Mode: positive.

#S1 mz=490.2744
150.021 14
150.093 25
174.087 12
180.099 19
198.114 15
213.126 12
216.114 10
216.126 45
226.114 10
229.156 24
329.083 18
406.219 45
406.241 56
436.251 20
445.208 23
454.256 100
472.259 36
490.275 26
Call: Neutral losses: 2 H2O to 454.256. Low-mass fragments fit 174.087 C6H12N3O3+, 150.093 C9H12NO+. tR 6.6 min.

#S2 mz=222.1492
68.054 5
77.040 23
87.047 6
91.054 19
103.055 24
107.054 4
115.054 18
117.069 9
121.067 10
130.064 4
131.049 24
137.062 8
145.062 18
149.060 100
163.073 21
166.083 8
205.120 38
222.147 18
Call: Tentative composition C13H20NO2+. The call may need more than this one scan. tR 6.6 min.
Fragment ions: m/z 91.054 C7H7+; m/z 103.055 C8H7+; m/z 115.054 C9H7+; m/z 117.069 C9H9+; m/z 149.060 C9H9O2+; m/z 222.147 C13H20NO2+ (precursor)

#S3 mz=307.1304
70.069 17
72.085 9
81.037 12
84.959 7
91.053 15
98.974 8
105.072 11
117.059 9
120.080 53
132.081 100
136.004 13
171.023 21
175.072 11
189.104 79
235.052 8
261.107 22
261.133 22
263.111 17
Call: Tentative composition C15H19N2O5+. This scan alone may not settle the call. tR 6.6 min.
Fragment ions: m/z 91.053 C7H7+; m/z 120.080 C8H10N+; m/z 132.081 C9H10N+; m/z 175.072 C6H11N2O4+; m/z 189.104 C11H13N2O+

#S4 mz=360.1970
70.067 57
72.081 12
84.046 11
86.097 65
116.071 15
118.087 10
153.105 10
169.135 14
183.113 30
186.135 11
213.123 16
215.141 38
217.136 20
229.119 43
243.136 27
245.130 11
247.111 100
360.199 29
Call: Low-mass fragments fit 118.087 C5H12NO2+, 116.071 C5H10NO2+, 86.097 C5H12N+, 72.081 C4H10N+. tR 6.6 min.

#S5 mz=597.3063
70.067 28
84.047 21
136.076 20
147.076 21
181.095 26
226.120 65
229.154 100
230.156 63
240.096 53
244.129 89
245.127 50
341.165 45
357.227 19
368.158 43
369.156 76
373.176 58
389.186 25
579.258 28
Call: Low-mass fragments fit 147.076 C5H11N2O3+. tR 6.6 min.

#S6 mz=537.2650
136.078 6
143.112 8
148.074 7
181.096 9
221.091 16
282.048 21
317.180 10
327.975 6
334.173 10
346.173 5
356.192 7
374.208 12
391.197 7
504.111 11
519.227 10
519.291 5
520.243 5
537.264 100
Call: Not annotated. tR 6.6 min.

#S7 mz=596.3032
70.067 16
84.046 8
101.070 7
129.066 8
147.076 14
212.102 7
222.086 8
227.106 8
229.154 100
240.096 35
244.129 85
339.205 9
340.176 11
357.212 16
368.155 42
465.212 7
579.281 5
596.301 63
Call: Likely formula C26H41N7O9 ([M+H]+, ion C26H42N7O9+). Likely class: Polypeptides. This scan alone may not settle the call. tR 6.6 min.
Fragment ions: m/z 129.066 C5H9N2O2+; m/z 229.154 C11H21N2O3+; m/z 579.281 C26H39N6O9+; m/z 596.301 C26H42N7O9+ (precursor)

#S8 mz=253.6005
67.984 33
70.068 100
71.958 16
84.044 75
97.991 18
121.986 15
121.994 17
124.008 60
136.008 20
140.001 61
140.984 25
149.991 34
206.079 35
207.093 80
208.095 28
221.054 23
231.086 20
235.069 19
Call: Unknown. tR 6.7 min.

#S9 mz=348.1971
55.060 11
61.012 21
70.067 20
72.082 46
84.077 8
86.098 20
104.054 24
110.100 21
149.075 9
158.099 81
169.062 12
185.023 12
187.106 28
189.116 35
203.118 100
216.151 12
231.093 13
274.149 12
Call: Low-mass fragments fit 86.098 C5H12N+, 72.082 C4H10N+. tR 6.7 min.

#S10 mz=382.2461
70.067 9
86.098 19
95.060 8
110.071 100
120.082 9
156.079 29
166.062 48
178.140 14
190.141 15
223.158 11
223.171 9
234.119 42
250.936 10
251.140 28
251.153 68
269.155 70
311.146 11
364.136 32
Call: Likely formula C18H31N5O4 ([M+H]+, ion C18H32N5O4+). tR 6.7 min.
Possible structures for C18H31N5O4 [M+H]+ (probability): CC(C)CC(N)C(=O)NC(Cc1cnc[nH]1)C(=O)NC(CC(C)C)C(=O)O (0.10); CCC(C)C(N)C(=O)NC(Cc1cnc[nH]1)C(=O)NC(CC(C)C)C(=O)O (0.09); CC(C)CC(N)C(=O)NC(CC(C)C)C(=O)NC(Cc1cnc[nH]1)C(=O)O (0.08); CCC(C)C(NC(=O)C(Cc1cnc[nH]1)NC(=O)C(N)CC(C)C)C(=O)O (0.07); CCC(C)C(N)C(=O)NC(Cc1cnc[nH]1)C(=O)NC(C(=O)O)C(C)CC (0.07); other (0.59)
Fragment ions: m/z 95.060 C5H7N2+; m/z 110.071 C5H8N3+; m/z 120.082 C8H10N+; m/z 166.062 C7H8N3O2+; m/z 223.158 C13H21NO2+•; m/z 223.171 C14H23O2+; m/z 234.119 C7H16N5O4+; m/z 251.140 C13H19N2O3+; m/z 251.153 C17H19N2+

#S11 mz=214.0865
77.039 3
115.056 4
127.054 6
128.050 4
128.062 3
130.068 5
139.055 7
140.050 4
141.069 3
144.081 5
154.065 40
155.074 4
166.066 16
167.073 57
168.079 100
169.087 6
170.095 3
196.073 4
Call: Likely formula C13H11NO2 ([M+H]+, ion C13H12NO2+). tR 6.7 min.
Fragment ions: m/z 115.056 C9H7+; m/z 127.054 C10H7+; m/z 139.055 C11H7+; m/z 140.050 C10H6N+; m/z 144.081 C10H10N+; m/z 154.065 C11H8N+; m/z 166.066 C12H8N+; m/z 167.073 C12H9N+•

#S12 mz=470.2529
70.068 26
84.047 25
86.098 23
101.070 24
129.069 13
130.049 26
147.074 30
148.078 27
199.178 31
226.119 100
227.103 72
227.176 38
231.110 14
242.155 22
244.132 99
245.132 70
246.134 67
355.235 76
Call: Low-mass fragments fit 101.070 C4H9N2O+, 86.098 C5H12N+. tR 6.7 min.

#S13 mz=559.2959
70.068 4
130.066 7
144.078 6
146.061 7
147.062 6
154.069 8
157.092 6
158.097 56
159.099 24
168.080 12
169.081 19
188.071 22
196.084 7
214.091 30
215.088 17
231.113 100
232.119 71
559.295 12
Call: Low-mass fragments fit 158.097 C11H12N+, 130.066 C9H8N+. tR 6.7 min.

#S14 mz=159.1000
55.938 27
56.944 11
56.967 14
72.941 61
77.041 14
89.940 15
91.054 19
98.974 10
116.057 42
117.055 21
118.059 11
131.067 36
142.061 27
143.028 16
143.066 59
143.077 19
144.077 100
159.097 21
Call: Tentative composition C11H12N+. What was isolated is the M+1 isotope of that ion. tR 6.7 min.

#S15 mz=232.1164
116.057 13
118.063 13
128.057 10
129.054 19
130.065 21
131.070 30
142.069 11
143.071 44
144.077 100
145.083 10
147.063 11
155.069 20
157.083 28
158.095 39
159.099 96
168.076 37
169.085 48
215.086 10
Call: Tentative composition C13H15N2O2+. What was isolated is the M+1 isotope of that ion. tR 6.8 min.

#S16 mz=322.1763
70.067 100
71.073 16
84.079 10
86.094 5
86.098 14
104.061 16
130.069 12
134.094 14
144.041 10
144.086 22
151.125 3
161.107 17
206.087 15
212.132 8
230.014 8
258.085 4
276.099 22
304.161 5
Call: Tentative composition C16H24N3O4+. The call may need more than this one scan. Some main peaks are unassigned, so the spectrum may be mixed. tR 6.8 min.

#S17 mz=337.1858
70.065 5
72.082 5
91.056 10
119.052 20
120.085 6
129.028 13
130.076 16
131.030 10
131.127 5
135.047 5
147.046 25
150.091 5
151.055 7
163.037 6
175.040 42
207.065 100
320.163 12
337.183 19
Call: Likely Sinapoylagmatine, COc1cc(C=CC(=O)NCCCCN=C(N)N)cc(OC)c1O or a close isomer (C16H24N4O4, [M+H]+). Likely class: Cinnamic acids and derivatives. tR 6.8 min.
Possible structures for C16H24N4O4 [M+H]+ (probability): Sinapoylagmatine, COc1cc(C=CC(=O)NCCCCN=C(N)N)cc(OC)c1O (0.34); other (0.66)
Fragment ions: m/z 70.065 C4H8N+; m/z 147.046 C9H7O2+; m/z 150.091 C9H12NO+; m/z 151.055 C12H7+; m/z 175.040 C10H7O3+; m/z 207.065 C11H11O4+; m/z 320.163 C16H22N3O4+

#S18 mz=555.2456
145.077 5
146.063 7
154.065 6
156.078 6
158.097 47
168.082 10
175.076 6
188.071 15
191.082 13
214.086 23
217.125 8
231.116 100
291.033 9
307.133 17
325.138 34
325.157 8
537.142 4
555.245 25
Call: Low-mass fragments fit 168.082 C12H10N+, 158.097 C11H12N+. tR 6.8 min.

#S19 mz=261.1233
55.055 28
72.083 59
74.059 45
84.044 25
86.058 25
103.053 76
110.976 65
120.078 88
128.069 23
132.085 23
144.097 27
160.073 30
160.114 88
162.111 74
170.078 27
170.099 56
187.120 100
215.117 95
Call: Tentative composition C14H17N2O3+. This scan alone may not settle the call. tR 6.8 min.

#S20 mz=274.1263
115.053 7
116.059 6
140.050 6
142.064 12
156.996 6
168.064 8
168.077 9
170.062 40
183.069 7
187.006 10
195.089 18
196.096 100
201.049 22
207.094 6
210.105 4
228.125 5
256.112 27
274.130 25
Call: The ion is C15H17N2O3+. What was isolated is the M+1 isotope of that ion. tR 6.8 min.

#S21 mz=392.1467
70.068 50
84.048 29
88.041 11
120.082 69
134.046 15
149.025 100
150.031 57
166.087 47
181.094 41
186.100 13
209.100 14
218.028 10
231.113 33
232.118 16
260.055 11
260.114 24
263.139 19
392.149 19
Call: Low-mass fragments fit 120.082 C8H10N+, 88.041 C3H6NO2+. tR 6.8 min.

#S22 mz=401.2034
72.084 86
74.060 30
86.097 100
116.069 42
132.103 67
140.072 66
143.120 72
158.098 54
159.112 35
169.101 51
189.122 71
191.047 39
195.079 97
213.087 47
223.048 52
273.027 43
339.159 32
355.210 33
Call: Tentative composition C17H29N4O7+. The call may need more than this one scan. tR 6.8 min.
Fragment ions: m/z 74.060 C3H8NO+; m/z 86.097 C5H12N+; m/z 132.103 C6H14NO2+; m/z 140.072 C7H10NO2+; m/z 158.098 C11H12N+; m/z 169.101 C13H13+; m/z 195.079 C12H9N3+•; m/z 213.087 C9H13N2O4+; m/z 223.048 C10H9NO5+•

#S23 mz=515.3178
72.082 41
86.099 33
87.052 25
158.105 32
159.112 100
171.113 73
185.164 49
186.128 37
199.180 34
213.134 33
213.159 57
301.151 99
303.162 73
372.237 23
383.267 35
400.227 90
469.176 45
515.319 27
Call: Tentative composition C23H43N6O7+. The call may need more than this one scan. tR 6.8 min.
Fragment ions: m/z 72.082 C4H10N+; m/z 158.105 C5H12N5O+; m/z 171.113 C8H15N2O2+; m/z 186.128 C13H16N+; m/z 199.180 C11H23N2O+; m/z 213.134 C9H17N4O2+; m/z 301.151 C12H21N4O5+; m/z 303.162 C7H23N6O7+; m/z 372.237 C19H34NO6+; m/z 383.267 C19H35N4O4+; m/z 515.319 C23H43N6O7+ (precursor)

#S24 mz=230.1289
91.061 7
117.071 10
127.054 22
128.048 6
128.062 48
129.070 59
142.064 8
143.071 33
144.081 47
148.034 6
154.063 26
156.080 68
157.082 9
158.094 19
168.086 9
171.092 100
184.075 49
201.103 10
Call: Low-mass fragments fit 144.081 C10H10N+, 129.070 C10H9+, 127.054 C10H7+, 117.071 C9H9+. tR 6.8 min.

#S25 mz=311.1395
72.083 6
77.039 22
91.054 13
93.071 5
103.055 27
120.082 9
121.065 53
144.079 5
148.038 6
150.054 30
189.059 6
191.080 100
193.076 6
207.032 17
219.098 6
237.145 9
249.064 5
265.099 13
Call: Neutral losses: C2H6O to 265.099. Low-mass fragments fit 103.055 C8H7+, 91.054 C7H7+, 77.039 C6H5+. tR 6.8 min.

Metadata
Source given for the study: vinegar
Mass spectrometer: Agilent 5977B,  TripleTOF5600
Material: commercial vinegar
Data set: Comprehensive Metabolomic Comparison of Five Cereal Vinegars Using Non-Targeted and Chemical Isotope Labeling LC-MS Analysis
